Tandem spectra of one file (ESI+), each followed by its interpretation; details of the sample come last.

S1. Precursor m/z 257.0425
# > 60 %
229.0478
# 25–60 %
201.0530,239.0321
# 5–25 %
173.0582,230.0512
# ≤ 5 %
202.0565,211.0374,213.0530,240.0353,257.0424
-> Likely formula C14H8O5 ([M+H]+, ion C14H9O5+). Estimated probability 0.76.
Assigned peaks: 257.0424 C14H9O5+ precursor; 229.0478 C13H9O4+ (loss of CO); 201.0530 C12H9O3+ (loss of C2O2); 173.0582 C11H9O2+ (loss of C3O3)

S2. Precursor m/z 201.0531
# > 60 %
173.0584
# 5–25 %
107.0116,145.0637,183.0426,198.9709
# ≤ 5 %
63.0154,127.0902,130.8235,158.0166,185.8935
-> Candidate ion formulas, none certain: C12H9O3+, score 0.89. Top candidate: [M+H]+ of C12H8O3. If C12H9O3+: fragment formulas: 183.0426 C12H7O2+, 173.0584 C11H9O2+, 145.0637 C10H9O+. Precursor loses H2O to 183.0426, CO to 173.0584.

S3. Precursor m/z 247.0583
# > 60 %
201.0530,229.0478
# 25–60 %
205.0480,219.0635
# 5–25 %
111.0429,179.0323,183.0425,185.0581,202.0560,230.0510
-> Likely formula C13H10O5 ([M+H]+, ion C13H11O5+). Estimated probability 0.89.
Assigned peaks: 229.0478 C13H9O4+ (loss of H2O); 219.0635 C12H11O4+ (loss of CO); 205.0480 C11H9O4+ (loss of C2H2O); 201.0530 C12H9O3+ (loss of CH2O2); 185.0581 C12H9O2+ (loss of CH2O3); 183.0425 C12H7O2+ (loss of CH2O2 + H2O); 179.0323 C9H7O4+ (loss of C4H4O); 111.0429 C6H7O2+

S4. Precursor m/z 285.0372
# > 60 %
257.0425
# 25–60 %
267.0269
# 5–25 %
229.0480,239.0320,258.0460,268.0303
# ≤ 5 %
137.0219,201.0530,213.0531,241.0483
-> Likely formula C15H8O6 ([M+H]+, ion C15H9O6+). Class: Isoflavonoids. Estimated probability 0.82.
Assigned peaks: 257.0425 C14H9O5+ (loss of CO); 229.0480 C13H9O4+ (loss of C2O2)

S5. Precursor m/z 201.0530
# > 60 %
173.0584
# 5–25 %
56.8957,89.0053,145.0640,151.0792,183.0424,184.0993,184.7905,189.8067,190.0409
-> Ion formula probably C12H9O3+. The call may need more than this one scan. Estimated probability 0.56.
Assigned peaks: 183.0424 C12H7O2+ (loss of H2O); 173.0584 C11H9O2+ (loss of CO); 145.0640 C10H9O+ (loss of C2O2)

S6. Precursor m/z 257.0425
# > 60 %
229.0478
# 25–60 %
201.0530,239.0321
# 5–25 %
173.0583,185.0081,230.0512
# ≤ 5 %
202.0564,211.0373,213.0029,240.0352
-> Likely formula C14H8O5 ([M+H]+, ion C14H9O5+). Estimated probability 0.75.
Assigned peaks: 229.0478 C13H9O4+ (loss of CO); 201.0530 C12H9O3+ (loss of C2O2); 173.0583 C11H9O2+ (loss of C3O3)

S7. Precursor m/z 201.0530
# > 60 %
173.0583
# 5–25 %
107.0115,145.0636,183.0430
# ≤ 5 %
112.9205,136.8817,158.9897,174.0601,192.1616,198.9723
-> Candidate ion formulas, none certain: C12H9O3+, score 0.91. Top candidate: [M+H]+ of C12H8O3. If C12H9O3+: peaks explained: 183.0430 C12H7O2+, 173.0583 C11H9O2+, 145.0636 C10H9O+. Precursor loses H2O to 183.0430, CO to 173.0583.

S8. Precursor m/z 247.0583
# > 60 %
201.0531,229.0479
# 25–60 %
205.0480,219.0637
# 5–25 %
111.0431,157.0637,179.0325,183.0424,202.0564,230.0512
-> Likely formula C13H10O5 ([M+H]+, ion C13H11O5+). Estimated probability 0.89.
Assigned peaks: 229.0479 C13H9O4+ (loss of H2O); 219.0637 C12H11O4+ (loss of CO); 205.0480 C11H9O4+ (loss of C2H2O); 201.0531 C12H9O3+ (loss of CH2O2); 183.0424 C12H7O2+ (loss of CH2O2 + H2O); 179.0325 C9H7O4+ (loss of C4H4O); 157.0637 C11H9O+ (loss of C2H2O4); 111.0431 C6H7O2+

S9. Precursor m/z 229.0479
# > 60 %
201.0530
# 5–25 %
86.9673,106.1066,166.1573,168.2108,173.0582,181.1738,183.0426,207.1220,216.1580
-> Ion formula probably C13H9O4+. Estimated probability 0.89.
Assigned peaks: 201.0530 C12H9O3+ (loss of CO); 183.0426 C12H7O2+ (loss of CH2O2); 173.0582 C11H9O2+ (loss of C2O2)

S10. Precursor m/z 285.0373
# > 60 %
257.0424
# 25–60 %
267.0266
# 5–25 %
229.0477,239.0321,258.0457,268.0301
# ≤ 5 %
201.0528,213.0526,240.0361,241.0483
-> Likely formula C15H8O6 ([M+H]+, ion C15H9O6+). Class: Isoflavonoids. Estimated probability 0.82.
Assigned peaks: 257.0424 C14H9O5+ (loss of CO); 229.0477 C13H9O4+ (loss of C2O2); 213.0526 C13H9O3+ (loss of C2O3)

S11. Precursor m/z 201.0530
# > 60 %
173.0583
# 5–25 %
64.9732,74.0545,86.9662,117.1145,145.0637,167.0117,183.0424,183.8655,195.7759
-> Ion formula probably C12H9O3+. The call may need more than this one scan. Estimated probability 0.60.
Assigned peaks: 183.0424 C12H7O2+ (loss of H2O); 173.0583 C11H9O2+ (loss of CO); 145.0637 C10H9O+ (loss of C2O2)

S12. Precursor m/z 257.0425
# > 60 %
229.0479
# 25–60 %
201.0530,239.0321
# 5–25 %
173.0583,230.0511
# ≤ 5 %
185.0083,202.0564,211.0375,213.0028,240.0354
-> Likely formula C14H8O5 ([M+H]+, ion C14H9O5+). Estimated probability 0.76.
Assigned peaks: 229.0479 C13H9O4+ (loss of CO); 201.0530 C12H9O3+ (loss of C2O2); 173.0583 C11H9O2+ (loss of C3O3)

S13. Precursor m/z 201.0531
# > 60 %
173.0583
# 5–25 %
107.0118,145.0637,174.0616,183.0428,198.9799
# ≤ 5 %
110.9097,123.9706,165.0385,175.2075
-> Candidate ion formulas, none certain: C12H9O3+, score 0.83; C5H14O6P+, score 0.13. Top candidate: [M+H]+ of C12H8O3. If C12H9O3+: assigned ions: 183.0428 C12H7O2+, 173.0583 C11H9O2+, 145.0637 C10H9O+. Precursor loses H2O to 183.0428, CO to 173.0583.

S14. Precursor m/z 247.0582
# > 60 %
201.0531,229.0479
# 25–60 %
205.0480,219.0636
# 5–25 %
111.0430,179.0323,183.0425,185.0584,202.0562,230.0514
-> Likely formula C13H10O5 ([M+H]+, ion C13H11O5+). Estimated probability 0.89.
Assigned peaks: 229.0479 C13H9O4+ (loss of H2O); 219.0636 C12H11O4+ (loss of CO); 205.0480 C11H9O4+ (loss of C2H2O); 201.0531 C12H9O3+ (loss of CH2O2); 185.0584 C12H9O2+ (loss of CH2O3); 183.0425 C12H7O2+ (loss of CH2O2 + H2O); 179.0323 C9H7O4+ (loss of C4H4O); 111.0430 C6H7O2+

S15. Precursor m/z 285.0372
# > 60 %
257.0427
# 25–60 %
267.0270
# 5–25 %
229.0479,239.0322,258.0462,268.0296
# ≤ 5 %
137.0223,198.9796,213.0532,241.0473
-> Likely formula C15H8O6 ([M+H]+, ion C15H9O6+). Class: Isoflavonoids. Estimated probability 0.82.
Assigned peaks: 257.0427 C14H9O5+ (loss of CO); 229.0479 C13H9O4+ (loss of C2O2)

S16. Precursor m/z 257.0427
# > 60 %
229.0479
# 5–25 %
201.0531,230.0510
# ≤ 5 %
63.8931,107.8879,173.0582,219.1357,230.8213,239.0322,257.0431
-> Candidate ion formulas, none certain: C14H9O5+, score 0.67; C7H14O8P+, score 0.30. Top candidate: [M+H]+ of C14H8O5. If C14H9O5+: fragment formulas: 229.0479 C13H9O4+, 201.0531 C12H9O3+. Precursor loses CO to 229.0479.

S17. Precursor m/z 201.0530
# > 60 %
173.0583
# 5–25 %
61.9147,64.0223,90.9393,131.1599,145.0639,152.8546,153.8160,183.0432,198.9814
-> Ion formula probably C12H9O3+. The call may need more than this one scan. Estimated probability 0.65.
Assigned peaks: 183.0432 C12H7O2+ (loss of H2O); 173.0583 C11H9O2+ (loss of CO); 145.0639 C10H9O+ (loss of C2O2)

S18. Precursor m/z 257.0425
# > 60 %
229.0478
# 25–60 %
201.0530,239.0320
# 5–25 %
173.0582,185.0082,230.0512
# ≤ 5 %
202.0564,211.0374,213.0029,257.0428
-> Likely formula C14H8O5 ([M+H]+, ion C14H9O5+). Estimated probability 0.75.
Assigned peaks: 257.0428 C14H9O5+ precursor; 229.0478 C13H9O4+ (loss of CO); 201.0530 C12H9O3+ (loss of C2O2); 173.0582 C11H9O2+ (loss of C3O3)

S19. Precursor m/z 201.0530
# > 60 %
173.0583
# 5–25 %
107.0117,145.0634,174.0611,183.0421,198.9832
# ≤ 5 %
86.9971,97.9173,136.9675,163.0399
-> Ion formula probably C12H9O3+. The call may need more than this one scan. Estimated probability 0.58.
Assigned peaks: 183.0421 C12H7O2+ (loss of H2O); 173.0583 C11H9O2+ (loss of CO); 163.0399 C9H7O3+ (loss of C3H2); 145.0634 C10H9O+ (loss of C2O2)

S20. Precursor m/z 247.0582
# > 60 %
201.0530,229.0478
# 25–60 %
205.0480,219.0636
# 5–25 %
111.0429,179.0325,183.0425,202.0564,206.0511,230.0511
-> Likely formula C13H10O5 ([M+H]+, ion C13H11O5+). Estimated probability 0.89.
Assigned peaks: 229.0478 C13H9O4+ (loss of H2O); 219.0636 C12H11O4+ (loss of CO); 205.0480 C11H9O4+ (loss of C2H2O); 201.0530 C12H9O3+ (loss of CH2O2); 183.0425 C12H7O2+ (loss of CH2O2 + H2O); 179.0325 C9H7O4+ (loss of C4H4O); 111.0429 C6H7O2+

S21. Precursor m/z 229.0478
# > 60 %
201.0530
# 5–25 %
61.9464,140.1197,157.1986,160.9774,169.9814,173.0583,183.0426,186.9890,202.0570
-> Candidate ion formulas, none certain: C13H9O4+, score 0.35. Precursor loses CO to 201.0530, CH2O2 to 183.0426.

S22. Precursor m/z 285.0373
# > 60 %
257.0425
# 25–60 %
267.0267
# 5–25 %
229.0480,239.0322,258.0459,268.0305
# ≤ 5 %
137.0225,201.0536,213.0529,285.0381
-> Likely formula C15H8O6 ([M+H]+, ion C15H9O6+). Class: Isoflavonoids. Estimated probability 0.82.
Assigned peaks: 285.0381 C15H9O6+ precursor; 257.0425 C14H9O5+ (loss of CO); 229.0480 C13H9O4+ (loss of C2O2); 213.0529 C13H9O3+ (loss of C2O3)

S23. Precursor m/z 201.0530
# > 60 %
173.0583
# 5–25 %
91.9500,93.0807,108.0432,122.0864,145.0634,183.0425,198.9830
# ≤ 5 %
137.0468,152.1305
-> Candidate ion formulas, none certain: C12H9O3+, score 0.88. Top candidate: [M+H]+ of C12H8O3. If C12H9O3+: peaks explained: 183.0425 C12H7O2+, 173.0583 C11H9O2+, 145.0634 C10H9O+. Precursor loses H2O to 183.0425, CO to 173.0583.

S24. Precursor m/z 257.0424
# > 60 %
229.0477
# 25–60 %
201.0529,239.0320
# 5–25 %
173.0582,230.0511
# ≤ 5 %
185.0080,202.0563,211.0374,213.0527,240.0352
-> Likely formula C14H8O5 ([M+H]+, ion C14H9O5+). Estimated probability 0.75.
Assigned peaks: 229.0477 C13H9O4+ (loss of CO); 201.0529 C12H9O3+ (loss of C2O2); 173.0582 C11H9O2+ (loss of C3O3)

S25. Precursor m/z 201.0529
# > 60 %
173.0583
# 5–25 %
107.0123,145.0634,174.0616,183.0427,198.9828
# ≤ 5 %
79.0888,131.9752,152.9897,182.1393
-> Ion formula probably C12H9O3+. The call may need more than this one scan. Estimated probability 0.63.
Assigned peaks: 183.0427 C12H7O2+ (loss of H2O); 173.0583 C11H9O2+ (loss of CO); 145.0634 C10H9O+ (loss of C2O2)

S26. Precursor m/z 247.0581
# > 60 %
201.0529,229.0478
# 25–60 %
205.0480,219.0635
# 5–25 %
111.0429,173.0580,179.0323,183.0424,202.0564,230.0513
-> Likely formula C13H10O5 ([M+H]+, ion C13H11O5+). Estimated probability 0.89.
Assigned peaks: 229.0478 C13H9O4+ (loss of H2O); 219.0635 C12H11O4+ (loss of CO); 205.0480 C11H9O4+ (loss of C2H2O); 201.0529 C12H9O3+ (loss of CH2O2); 183.0424 C12H7O2+ (loss of CH2O2 + H2O); 179.0323 C9H7O4+ (loss of C4H4O); 173.0580 C11H9O2+ (loss of C2H2O3); 111.0429 C6H7O2+

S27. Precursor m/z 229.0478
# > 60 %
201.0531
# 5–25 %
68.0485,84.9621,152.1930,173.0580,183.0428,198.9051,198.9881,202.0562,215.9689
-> Candidate ion formulas, none certain: C13H9O4+, score 0.52; C8H10ClN4O2+, score 0.17. Top candidate: [M+H]+ of C13H8O4. If C13H9O4+: fragment formulas: 201.0531 C12H9O3+, 183.0428 C12H7O2+, 173.0580 C11H9O2+. Precursor loses CO to 201.0531, CH2O2 to 183.0428.

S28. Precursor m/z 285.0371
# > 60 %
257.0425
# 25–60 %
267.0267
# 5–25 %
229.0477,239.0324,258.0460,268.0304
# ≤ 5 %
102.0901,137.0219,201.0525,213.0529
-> Likely formula C15H8O6 ([M+H]+, ion C15H9O6+). Class: Isoflavonoids. Estimated probability 0.82.
Assigned peaks: 257.0425 C14H9O5+ (loss of CO); 229.0477 C13H9O4+ (loss of C2O2)

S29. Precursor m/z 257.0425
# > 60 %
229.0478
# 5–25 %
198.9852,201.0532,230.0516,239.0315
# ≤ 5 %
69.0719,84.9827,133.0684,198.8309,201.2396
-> Candidate ion formulas, none certain: C7H14O8P+, score 0.57; C6H13N2O7S+, score 0.15. If C7H14O8P+: main product ions: 239.0315 C7H12O7P+, 229.0478 C6H14O7P+, 201.0532 C5H14O6P+. Precursor loses CO to 229.0478.

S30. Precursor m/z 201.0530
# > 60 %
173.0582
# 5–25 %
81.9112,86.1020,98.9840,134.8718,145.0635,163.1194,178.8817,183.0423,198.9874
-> Ion formula probably C12H9O3+. The call may need more than this one scan. Estimated probability 0.54.
Assigned peaks: 183.0423 C12H7O2+ (loss of H2O); 173.0582 C11H9O2+ (loss of CO); 145.0635 C10H9O+ (loss of C2O2)

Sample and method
Instrument: LTQ Orbitrap
Study design: Reference polyphenol standards (flavonoids) were analysed by direct infusion nanoESI with multi-stage MSn fragmentation to build spectral trees. The aim is compound differentiation and annotation, not a biological comparison.
Run type: standard
Extract: 75% methanol with 0.1% formic acid
Material: polyphenol standard compound
Study: MSn study of polyphenol standards
MassIVE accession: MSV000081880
